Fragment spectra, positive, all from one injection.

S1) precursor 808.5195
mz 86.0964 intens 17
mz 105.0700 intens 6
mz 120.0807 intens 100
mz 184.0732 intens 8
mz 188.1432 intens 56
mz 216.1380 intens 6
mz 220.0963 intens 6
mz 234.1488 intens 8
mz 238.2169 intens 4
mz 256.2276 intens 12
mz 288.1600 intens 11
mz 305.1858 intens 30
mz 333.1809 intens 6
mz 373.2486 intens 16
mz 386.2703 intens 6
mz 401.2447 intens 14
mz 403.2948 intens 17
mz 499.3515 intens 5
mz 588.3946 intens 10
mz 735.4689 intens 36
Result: By mass alone: 120.0807 C8H10N+, 105.0700 C8H9+, 86.0964 C5H12N+. Commonly read as 120.0807 (phenylalanine immonium), though other structures fit. No confident formula. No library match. RT = 7.5 min

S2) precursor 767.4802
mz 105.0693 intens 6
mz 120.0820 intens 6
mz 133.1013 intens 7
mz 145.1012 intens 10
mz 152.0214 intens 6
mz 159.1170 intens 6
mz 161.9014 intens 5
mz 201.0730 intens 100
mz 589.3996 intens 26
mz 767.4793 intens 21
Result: By mass alone: 159.1170 C12H15+, 145.1012 C11H13+, 133.1013 C10H13+, 105.0693 C8H9+. No confident formula. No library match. RT = 7.5 min

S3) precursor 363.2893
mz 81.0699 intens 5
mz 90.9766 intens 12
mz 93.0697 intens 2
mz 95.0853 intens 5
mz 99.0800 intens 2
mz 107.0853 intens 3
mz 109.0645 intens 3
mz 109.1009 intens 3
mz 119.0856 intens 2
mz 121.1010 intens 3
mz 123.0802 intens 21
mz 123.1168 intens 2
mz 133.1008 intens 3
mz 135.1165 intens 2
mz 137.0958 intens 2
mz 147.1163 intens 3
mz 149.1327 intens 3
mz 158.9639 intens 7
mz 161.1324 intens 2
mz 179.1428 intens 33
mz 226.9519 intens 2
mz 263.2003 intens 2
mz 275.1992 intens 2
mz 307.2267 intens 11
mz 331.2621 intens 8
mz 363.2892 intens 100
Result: [M+H]+ of C23H38O3; a weak lead is methyl 11-(3,4-dimethyl-5-pentylfuran-2-yl)undec-10-enoate, CCCCCc1oc(C=CCCCCCCCCC(=O)OC)c(C)c1C or something close to it. A better scan would help confirm this. Confidence 0.63. RT = 7.2 min.
Assigned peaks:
m/z 81.0699 C6H9+
m/z 93.0697 C7H9+
m/z 95.0853 C7H11+
m/z 99.0800 C6H11O+
m/z 107.0853 C8H11+
m/z 109.0645 C7H9O+
m/z 109.1009 C8H13+
m/z 119.0856 C9H11+
m/z 121.1010 C9H13+
m/z 123.0802 C8H11O+
m/z 123.1168 C9H15+
m/z 133.1008 C10H13+
m/z 135.1165 C10H15+
m/z 137.0958 C9H13O+
m/z 147.1163 C11H15+
m/z 149.1327 C11H17+
m/z 161.1324 C12H17+
m/z 179.1428 C12H19O+
m/z 263.2003 C17H27O2+
m/z 275.1992 C18H27O2+ (C5H12O lost)
m/z 307.2267 C19H31O3+ (C4H8 lost)
m/z 331.2621 C22H35O2+ (CH4O lost)
m/z 363.2892 precursor
Ranked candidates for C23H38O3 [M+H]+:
methyl 11-(3,4-dimethyl-5-pentylfuran-2-yl)undec-10-enoate, CCCCCc1oc(C=CCCCCCCCCC(=O)OC)c(C)c1C 63%
not listed 37%

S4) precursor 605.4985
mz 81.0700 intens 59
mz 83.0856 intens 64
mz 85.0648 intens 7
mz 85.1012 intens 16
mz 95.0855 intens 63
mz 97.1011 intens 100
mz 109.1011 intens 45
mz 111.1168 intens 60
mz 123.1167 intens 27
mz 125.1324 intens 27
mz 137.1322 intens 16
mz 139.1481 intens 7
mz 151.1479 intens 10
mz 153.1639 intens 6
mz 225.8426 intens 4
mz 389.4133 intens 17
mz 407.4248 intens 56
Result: [M+H]+ of C34H68O8; a weak lead is CC(O)CCCCCCCCCCCCCCCCCCCCCCCC(O)CCOC1OC(CO)C(O)C(O)C1O or something close to it. Class: Fatty Acyls. Confidence 0.65. RT = 7.2 min.
Assigned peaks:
m/z 81.0700 C6H9+
m/z 83.0856 C6H11+
m/z 85.0648 C5H9O+
m/z 85.1012 C6H13+
m/z 95.0855 C7H11+
m/z 97.1011 C7H13+
m/z 109.1011 C8H13+
m/z 111.1168 C8H15+
m/z 123.1167 C9H15+
m/z 125.1324 C9H17+
m/z 137.1322 C10H17+
m/z 139.1481 C10H19+
m/z 151.1479 C11H19+
m/z 153.1639 C11H21+
m/z 407.4248 C28H55O+
Ranked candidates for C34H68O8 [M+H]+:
CC(O)CCCCCCCCCCCCCCCCCCCCCCCC(O)CCOC1OC(CO)C(O)C(O)C1O 65%
CC(CCCCCCCCCCCCCCCCCCCCCCCC(O)CCO)OC1OC(CO)C(O)C(O)C1O (in silico) 3%
not listed 32%

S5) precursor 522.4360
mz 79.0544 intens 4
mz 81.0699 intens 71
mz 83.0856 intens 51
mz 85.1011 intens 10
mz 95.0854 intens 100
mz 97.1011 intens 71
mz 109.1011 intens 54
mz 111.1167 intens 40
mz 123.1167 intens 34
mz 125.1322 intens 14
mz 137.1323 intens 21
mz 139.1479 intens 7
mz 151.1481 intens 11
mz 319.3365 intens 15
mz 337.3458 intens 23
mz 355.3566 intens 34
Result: Tentative formulas, best first: C28H60NO7+, score 0.64. Top candidate: [M+NH4]+ of C28H56O7. Assuming C28H60NO7+: peaks explained: 355.3566 C23H47O2+, 151.1481 C11H19+, 139.1479 C10H19+, 137.1323 C10H17+, 125.1322 C9H17+, 123.1167 C9H15+, 111.1167 C8H15+, 109.1011 C8H13+, 97.1011 C7H13+, 95.0854 C7H11+, 85.1011 C6H13+, 83.0856 C6H11+, 81.0699 C6H9+, 79.0544 C6H7+. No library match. RT = 7.4 min

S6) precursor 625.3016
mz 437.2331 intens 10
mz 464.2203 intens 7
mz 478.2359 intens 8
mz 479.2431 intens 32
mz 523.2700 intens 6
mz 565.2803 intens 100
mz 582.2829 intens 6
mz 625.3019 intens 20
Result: Likely formula C36H40N4O6 ([M+H]+, ion C36H41N4O6+). Class: Tetrapyrroles and derivatives. Confidence 0.79. RT = 7.4 min.
Assigned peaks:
m/z 523.2700 C32H35N4O3+
m/z 565.2803 C34H37N4O4+ (C2H4O2 lost)
m/z 625.3019 precursor
Ranked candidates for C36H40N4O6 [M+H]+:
CCC1c2cc3[nH]c4c(c3C)C(=O)C(C(=O)OC)c4c3nc(cc4[nH]c(cc(n2)C1C)c(C(C)=O)c4C)C(C)C3CCC(=O)OC 30%
CCC1=C(C)c2cc3[nH]c(cc4nc(c5c6[nH]c(cc1n2)c(C)c6=C(O)C5(C)C(=O)OC)C(CCC(=O)OC)C4C)c(C)c3=CO 13%
C=CC1=Cc2cc3nc(c(COC(C)=O)c4[nH]c(cc5[nH]c(cc1n2)c(C)c5CC)c(C)c4C(=O)OC)C(CCC(=O)OC)C3C 5%
COC(=O)CCc1c(C)c2cc3nc(cc4nc(cc5[nH]c(cc5C)cc1[nH]2)C(C)=C4CCOC(C)=O)C(C)=C3CCOC(C)=O 4%
not listed 48%

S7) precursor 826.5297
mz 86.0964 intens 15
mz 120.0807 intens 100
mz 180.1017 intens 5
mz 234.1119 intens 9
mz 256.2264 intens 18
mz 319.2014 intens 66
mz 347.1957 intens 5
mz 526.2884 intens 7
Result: By mass alone: 120.0807 C8H10N+, 86.0964 C5H12N+. Commonly read as 120.0807 (phenylalanine immonium), 86.0964 (leucine or isoleucine immonium), though other structures fit. No confident formula. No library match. RT = 6.9 min

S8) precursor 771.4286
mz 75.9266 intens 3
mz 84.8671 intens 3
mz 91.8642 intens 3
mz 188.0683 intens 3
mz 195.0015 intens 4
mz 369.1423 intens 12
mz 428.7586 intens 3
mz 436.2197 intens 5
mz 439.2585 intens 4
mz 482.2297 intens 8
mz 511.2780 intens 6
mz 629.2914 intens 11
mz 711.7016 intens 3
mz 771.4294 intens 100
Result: Likely formula C42H60N4O8 ([M+Na]+, ion C42H60N4NaO8+). Class: Peptidomimetics. This ion alone may not settle the call. Confidence 0.87. RT = 7.1 min.
Assigned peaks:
m/z 188.0683 C9H11NNaO2+
m/z 195.0015 C5H4N2NaO5+
m/z 369.1423 C18H22N2NaO5+
m/z 436.2197 C23H31N3NaO4+
m/z 629.2914 C33H42N4NaO7+
m/z 771.4294 precursor

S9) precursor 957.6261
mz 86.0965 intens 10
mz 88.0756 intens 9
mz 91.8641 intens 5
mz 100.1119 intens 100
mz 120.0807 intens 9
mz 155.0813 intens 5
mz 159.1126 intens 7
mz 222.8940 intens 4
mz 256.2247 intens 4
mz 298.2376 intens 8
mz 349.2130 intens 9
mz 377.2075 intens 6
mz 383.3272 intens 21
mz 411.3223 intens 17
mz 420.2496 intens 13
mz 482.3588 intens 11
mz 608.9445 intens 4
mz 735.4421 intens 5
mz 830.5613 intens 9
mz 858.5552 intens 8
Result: Likely formula C51H84N6O11 ([M+H]+, ion C51H85N6O11+). Class: Peptidomimetics. Confidence 0.85. RT = 7.6 min.
Assigned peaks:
m/z 86.0965 C5H12N+
m/z 88.0756 C4H10NO+
m/z 100.1119 C6H14N+
m/z 120.0807 C8H10N+
m/z 155.0813 C7H11N2O2+
m/z 159.1126 C7H15N2O2+
m/z 298.2376 C17H32NO3+
m/z 383.3272 C22H43N2O3+
m/z 420.2496 C22H34N3O5+
m/z 482.3588 C26H48N3O5+
m/z 735.4421 C39H63N2O11+
m/z 830.5613 C45H76N5O9+
m/z 858.5552 C46H76N5O10+ (C5H9NO lost)

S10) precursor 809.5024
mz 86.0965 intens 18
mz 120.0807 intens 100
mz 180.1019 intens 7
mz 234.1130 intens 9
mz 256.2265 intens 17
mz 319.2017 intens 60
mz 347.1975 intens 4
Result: By mass alone: 120.0807 C8H10N+, 86.0965 C5H12N+. Commonly read as 120.0807 (phenylalanine immonium), 86.0965 (leucine or isoleucine immonium), though other structures fit. No confident formula. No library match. RT = 6.9 min

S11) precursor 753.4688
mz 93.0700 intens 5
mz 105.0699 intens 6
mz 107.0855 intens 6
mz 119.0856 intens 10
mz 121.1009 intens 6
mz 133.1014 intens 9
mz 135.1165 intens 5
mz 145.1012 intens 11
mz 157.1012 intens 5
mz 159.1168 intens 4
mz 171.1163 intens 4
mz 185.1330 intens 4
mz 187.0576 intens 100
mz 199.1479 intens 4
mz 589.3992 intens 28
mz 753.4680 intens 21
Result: Likely formula C46H66O7 ([M+Na]+, ion C46H66NaO7+). Confidence 0.71. RT = 6.9 min.
Assigned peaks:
m/z 93.0700 C7H9+
m/z 105.0699 C8H9+
m/z 107.0855 C8H11+
m/z 119.0856 C9H11+
m/z 121.1009 C9H13+
m/z 133.1014 C10H13+
m/z 135.1165 C10H15+
m/z 145.1012 C11H13+
m/z 157.1012 C12H13+
m/z 159.1168 C12H15+
m/z 171.1163 C13H15+
m/z 185.1330 C14H17+
m/z 187.0576 C6H12NaO5+
m/z 199.1479 C15H19+
m/z 589.3992 C40H54NaO2+
m/z 753.4680 precursor
Ranked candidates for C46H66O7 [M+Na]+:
Myxoxanthophyll, CC(C=CC=C(C)C=CC=C(C)C=CC(OC1OC(C)C(O)C(O)C1O)C(C)(C)O)=CC=CC=C(C)C=CC=C(C)C=CC1=C(C)CC(O)CC1(C)C 15%
not listed 85%

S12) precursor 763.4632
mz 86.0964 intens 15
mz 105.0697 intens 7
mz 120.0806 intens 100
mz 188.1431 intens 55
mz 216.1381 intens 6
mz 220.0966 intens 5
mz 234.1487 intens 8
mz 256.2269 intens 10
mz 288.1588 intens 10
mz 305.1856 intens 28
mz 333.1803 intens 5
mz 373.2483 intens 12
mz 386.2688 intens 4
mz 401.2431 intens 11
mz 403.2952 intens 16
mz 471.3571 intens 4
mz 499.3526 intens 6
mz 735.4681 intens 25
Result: Likely formula C43H62N4O8 ([M+H]+, ion C43H63N4O8+). Class: Peptidomimetics. Confidence 0.83. RT = 7.5 min.
Assigned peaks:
m/z 86.0964 C5H12N+
m/z 105.0697 C8H9+
m/z 120.0806 C8H10N+
m/z 188.1431 C13H18N+
m/z 216.1381 C14H18NO+
m/z 220.0966 C12H14NO3+
m/z 234.1487 C14H20NO2+
m/z 256.2269 C15H30NO2+
m/z 288.1588 C17H22NO3+
m/z 305.1856 C17H25N2O3+
m/z 333.1803 C18H25N2O4+
m/z 373.2483 C22H33N2O3+
m/z 386.2688 C24H36NO3+
m/z 401.2431 C23H33N2O4+
m/z 403.2952 C24H39N2O3+
m/z 471.3571 C29H47N2O3+
m/z 499.3526 C30H47N2O4+
m/z 735.4681 C42H63N4O7+ (CO lost)

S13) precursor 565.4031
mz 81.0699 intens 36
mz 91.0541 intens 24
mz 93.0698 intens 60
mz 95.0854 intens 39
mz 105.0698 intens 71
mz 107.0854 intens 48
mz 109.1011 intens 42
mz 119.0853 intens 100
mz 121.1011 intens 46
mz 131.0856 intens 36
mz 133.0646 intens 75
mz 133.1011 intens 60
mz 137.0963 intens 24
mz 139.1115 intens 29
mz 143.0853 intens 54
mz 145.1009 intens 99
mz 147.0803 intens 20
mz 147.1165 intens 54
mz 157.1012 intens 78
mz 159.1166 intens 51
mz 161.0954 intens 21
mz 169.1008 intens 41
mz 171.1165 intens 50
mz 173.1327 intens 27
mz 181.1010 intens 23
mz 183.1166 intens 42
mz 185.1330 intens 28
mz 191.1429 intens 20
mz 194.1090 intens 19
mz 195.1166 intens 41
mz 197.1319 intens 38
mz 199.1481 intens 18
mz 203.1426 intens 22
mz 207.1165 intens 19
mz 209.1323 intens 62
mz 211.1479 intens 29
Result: [M+H]+ of C40H52O2; a weak lead is CC(C#CC1=C(C)CC(O)CC1(C)C)=CC=CC(C)=CC=CC=C(C)C=CC=C(C)C#CC1C(C)=CC(O)CC1(C)C or something close to it. Class: Prenol lipids. Confidence 0.50. RT = 7.6 min.
Assigned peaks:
m/z 81.0699 C6H9+
m/z 91.0541 C7H7+
m/z 93.0698 C7H9+
m/z 95.0854 C7H11+
m/z 105.0698 C8H9+
m/z 107.0854 C8H11+
m/z 109.1011 C8H13+
m/z 119.0853 C9H11+
m/z 121.1011 C9H13+
m/z 131.0856 C10H11+
m/z 133.0646 C9H9O+
m/z 133.1011 C10H13+
m/z 137.0963 C9H13O+
m/z 139.1115 C9H15O+
m/z 143.0853 C11H11+
m/z 145.1009 C11H13+
m/z 147.0803 C10H11O+
m/z 147.1165 C11H15+
m/z 157.1012 C12H13+
m/z 159.1166 C12H15+
m/z 161.0954 C11H13O+
m/z 169.1008 C13H13+
m/z 171.1165 C13H15+
m/z 173.1327 C13H17+
m/z 181.1010 C14H13+
m/z 183.1166 C14H15+
m/z 185.1330 C14H17+
m/z 191.1429 C13H19O+
m/z 194.1090 C15H14+•
m/z 195.1166 C15H15+
m/z 197.1319 C15H17+
m/z 199.1481 C15H19+
m/z 203.1426 C14H19O+
m/z 207.1165 C16H15+
m/z 209.1323 C16H17+
m/z 211.1479 C16H19+
Ranked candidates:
violaxanthin, CC(C=CC=C(C)C=CC12OC1(C)CC(O)CC2(C)C)=CC=CC=C(C)C=CC=C(C)C=CC12OC1(C)CC(O)CC2(C)C as [M+H-2H2O]+ 5%
CC(C#CC1=C(C)CC(O)CC1(C)C)=CC=CC(C)=CC=CC=C(C)C=CC=C(C)C#CC1C(C)=CC(O)CC1(C)C as [M+H]+ 5%
not listed 90%

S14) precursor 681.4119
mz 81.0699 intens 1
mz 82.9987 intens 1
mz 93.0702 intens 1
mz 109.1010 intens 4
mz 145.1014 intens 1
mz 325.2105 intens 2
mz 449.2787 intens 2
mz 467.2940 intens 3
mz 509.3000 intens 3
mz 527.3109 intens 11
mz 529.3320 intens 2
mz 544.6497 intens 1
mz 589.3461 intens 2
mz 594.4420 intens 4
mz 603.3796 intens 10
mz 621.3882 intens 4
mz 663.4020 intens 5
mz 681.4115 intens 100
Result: [M+Na]+ of C42H58O6, probably Fucoxanthin, CC(=O)OC1CC(C)(C)C(=C=CC(C)=CC=CC(C)=CC=CC=C(C)C=CC=C(C)C(=O)CC23OC2(C)CC(O)CC3(C)C)C(C)(O)C1. Class: Prenol lipids. Confidence 0.76. RT = 7.0 min.
Assigned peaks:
m/z 81.0699 C6H9+
m/z 93.0702 C7H9+
m/z 109.1010 C8H13+
m/z 145.1014 C11H13+
m/z 467.2940 C33H39O2+
m/z 509.3000 C33H42NaO3+
m/z 527.3109 C33H44NaO4+
m/z 529.3320 C35H45O4+
m/z 603.3796 C40H52NaO3+ (C2H6O3 lost)
m/z 663.4020 C42H56NaO5+ (H2O lost)
m/z 681.4115 precursor
Ranked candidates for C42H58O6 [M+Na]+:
Fucoxanthin, CC(=O)OC1CC(C)(C)C(=C=CC(C)=CC=CC(C)=CC=CC=C(C)C=CC=C(C)C(=O)CC23OC2(C)CC(O)CC3(C)C)C(C)(O)C1 76%
CC(=O)OC1CC(C)(C)C2(C=CC(C)=CC=CC(C)=CC=CC=C(C)C=CC=C(C)C(=O)CC34OC3(C)CC(O)CC4(C)C)OC2(C)C1 3%
not listed 21%

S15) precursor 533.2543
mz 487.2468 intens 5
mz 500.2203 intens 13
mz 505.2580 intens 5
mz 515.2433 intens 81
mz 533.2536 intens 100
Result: Likely formula C33H32N4O3 ([M+H]+, ion C33H33N4O3+). Class: Tetrapyrroles and derivatives. Confidence 0.80. RT = 7.6 min.
Assigned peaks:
m/z 487.2468 C32H31N4O+ (CH2O2 lost)
m/z 500.2203 C32H28N4O2+•
m/z 505.2580 C32H33N4O2+ (CO lost)
m/z 515.2433 C33H31N4O2+ (H2O lost)
m/z 533.2536 precursor

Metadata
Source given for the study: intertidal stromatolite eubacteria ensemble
Mass spectrometer: Q Exactive
Study design: Stromatolite substrate cores from an intertidal barrage pool were sampled in triplicate at flagged sites over two days, with a few samples from a second site. The study profiles metabolites by depth in the core and by pool region, paired with water DOM samples.
Preparation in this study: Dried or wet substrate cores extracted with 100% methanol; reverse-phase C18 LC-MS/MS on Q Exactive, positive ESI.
Extract: methanol (100%)
Material: stromatolite substrate core
Time: day 2
Method: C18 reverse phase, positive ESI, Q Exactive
Core depth: top
Setting: Middle of pool
Study: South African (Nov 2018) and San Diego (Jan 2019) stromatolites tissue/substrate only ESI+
